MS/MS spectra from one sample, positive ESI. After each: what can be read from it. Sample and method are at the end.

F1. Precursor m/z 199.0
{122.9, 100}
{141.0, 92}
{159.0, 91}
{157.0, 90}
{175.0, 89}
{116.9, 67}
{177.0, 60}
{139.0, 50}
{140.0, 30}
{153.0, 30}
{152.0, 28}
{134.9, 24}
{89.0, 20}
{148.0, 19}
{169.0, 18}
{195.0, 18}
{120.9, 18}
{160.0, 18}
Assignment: Reads as inorganic or metal-containing ion. Confidence 0.80. Retention time: 1.0 min.

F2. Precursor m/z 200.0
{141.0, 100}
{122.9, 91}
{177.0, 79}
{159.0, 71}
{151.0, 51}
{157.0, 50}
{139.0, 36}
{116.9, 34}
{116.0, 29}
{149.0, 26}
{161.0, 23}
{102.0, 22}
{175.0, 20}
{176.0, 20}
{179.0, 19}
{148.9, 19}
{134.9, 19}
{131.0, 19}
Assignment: Reads as inorganic or metal-containing ion. A better scan would help confirm this. Confidence 0.78. Retention time: 1.2 min.

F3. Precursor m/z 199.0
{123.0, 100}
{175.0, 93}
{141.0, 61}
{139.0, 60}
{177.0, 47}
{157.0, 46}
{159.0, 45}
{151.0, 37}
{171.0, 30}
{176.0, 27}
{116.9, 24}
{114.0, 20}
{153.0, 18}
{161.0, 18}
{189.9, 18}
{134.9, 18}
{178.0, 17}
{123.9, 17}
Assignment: Reads as inorganic or metal-containing ion. A better scan would help confirm this. Confidence 0.76. Retention time: 1.6 min.

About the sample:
Organism or sample type: Acropora yongei
MS platform: maXis
Study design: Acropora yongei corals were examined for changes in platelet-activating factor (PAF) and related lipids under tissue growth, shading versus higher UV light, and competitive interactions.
Material: coral tissue extract
Extract: 70% methanol
Method: C18 UPLC, positive ESI, maXis Q-TOF
Title: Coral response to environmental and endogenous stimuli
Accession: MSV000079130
